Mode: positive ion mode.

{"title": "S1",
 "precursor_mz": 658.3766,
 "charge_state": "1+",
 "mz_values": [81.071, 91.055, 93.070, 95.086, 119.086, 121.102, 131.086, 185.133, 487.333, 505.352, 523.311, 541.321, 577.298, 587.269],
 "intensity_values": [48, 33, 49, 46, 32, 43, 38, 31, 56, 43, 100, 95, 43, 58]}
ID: By mass alone: 131.086 C10H11+, 121.102 C9H13+, 119.086 C9H11+, 95.086 C7H11+, 93.070 C7H9+, 91.055 C7H7+, 81.071 C6H9+. Commonly read as 91.055 (benzyl or tropylium), though other structures fit. Observed at 771 s.

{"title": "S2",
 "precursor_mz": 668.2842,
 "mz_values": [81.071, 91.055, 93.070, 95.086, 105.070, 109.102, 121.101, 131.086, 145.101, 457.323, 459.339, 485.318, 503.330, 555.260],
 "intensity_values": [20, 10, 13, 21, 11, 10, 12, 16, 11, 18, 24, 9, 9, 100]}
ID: By mass alone: 131.086 C10H11+, 121.101 C9H13+, 109.102 C8H13+, 105.070 C8H9+, 95.086 C7H11+, 93.070 C7H9+, 91.055 C7H7+, 81.071 C6H9+. Observed at 769 s.

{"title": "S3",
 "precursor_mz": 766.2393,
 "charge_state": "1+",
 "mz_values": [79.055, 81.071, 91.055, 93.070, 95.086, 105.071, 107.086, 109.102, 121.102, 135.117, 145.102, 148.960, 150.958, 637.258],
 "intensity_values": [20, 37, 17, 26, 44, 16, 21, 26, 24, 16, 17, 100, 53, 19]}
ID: By mass alone: 135.117 C10H15+, 121.102 C9H13+, 109.102 C8H13+, 107.086 C8H11+, 105.071 C8H9+, 95.086 C7H11+, 93.070 C7H9+, 91.055 C7H7+, 81.071 C6H9+, 79.055 C6H7+. Commonly read as 91.055 (benzyl or tropylium), though other structures fit. Observed at 773 s.

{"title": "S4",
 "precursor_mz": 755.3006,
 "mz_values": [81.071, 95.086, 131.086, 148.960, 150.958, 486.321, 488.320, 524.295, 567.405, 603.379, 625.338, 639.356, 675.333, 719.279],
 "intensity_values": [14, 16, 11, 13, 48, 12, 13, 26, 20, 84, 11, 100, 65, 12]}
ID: By mass alone: 131.086 C10H11+, 95.086 C7H11+, 81.071 C6H9+. Observed at 758 s.

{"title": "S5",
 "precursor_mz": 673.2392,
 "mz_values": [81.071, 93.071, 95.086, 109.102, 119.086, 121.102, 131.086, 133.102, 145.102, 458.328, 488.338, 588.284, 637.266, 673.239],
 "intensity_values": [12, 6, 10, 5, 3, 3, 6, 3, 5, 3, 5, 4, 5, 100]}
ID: Mass differences fit HCl to 637.266. By mass alone: 131.086 C10H11+, 121.102 C9H13+, 119.086 C9H11+, 109.102 C8H13+, 95.086 C7H11+, 93.071 C7H9+. Observed at 761 s.

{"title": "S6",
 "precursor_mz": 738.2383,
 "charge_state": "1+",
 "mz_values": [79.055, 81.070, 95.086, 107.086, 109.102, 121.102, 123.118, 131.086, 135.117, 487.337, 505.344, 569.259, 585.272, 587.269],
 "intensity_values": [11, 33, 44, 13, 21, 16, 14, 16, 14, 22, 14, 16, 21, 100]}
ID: By mass alone: 135.117 C10H15+, 131.086 C10H11+, 123.118 C9H15+, 121.102 C9H13+, 109.102 C8H13+, 107.086 C8H11+, 95.086 C7H11+, 81.070 C6H9+, 79.055 C6H7+. Observed at 767 s.

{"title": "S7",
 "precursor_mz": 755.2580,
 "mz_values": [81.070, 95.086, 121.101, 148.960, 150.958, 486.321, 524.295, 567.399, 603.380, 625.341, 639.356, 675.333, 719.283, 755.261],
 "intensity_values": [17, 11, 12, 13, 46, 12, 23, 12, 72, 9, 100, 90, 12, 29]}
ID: Mass differences fit HCl to 719.283. By mass alone: 121.101 C9H13+, 95.086 C7H11+, 81.070 C6H9+. Observed at 758 s.

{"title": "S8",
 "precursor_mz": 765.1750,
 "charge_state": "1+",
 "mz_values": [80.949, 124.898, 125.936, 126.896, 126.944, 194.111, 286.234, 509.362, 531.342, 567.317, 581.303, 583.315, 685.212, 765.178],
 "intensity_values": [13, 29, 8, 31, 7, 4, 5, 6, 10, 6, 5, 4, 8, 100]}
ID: Mass differences fit HPO3 to 685.212. Observed at 766 s.

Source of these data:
Source given for the study: environmental samples
MS platform: Q Exactive
Preparation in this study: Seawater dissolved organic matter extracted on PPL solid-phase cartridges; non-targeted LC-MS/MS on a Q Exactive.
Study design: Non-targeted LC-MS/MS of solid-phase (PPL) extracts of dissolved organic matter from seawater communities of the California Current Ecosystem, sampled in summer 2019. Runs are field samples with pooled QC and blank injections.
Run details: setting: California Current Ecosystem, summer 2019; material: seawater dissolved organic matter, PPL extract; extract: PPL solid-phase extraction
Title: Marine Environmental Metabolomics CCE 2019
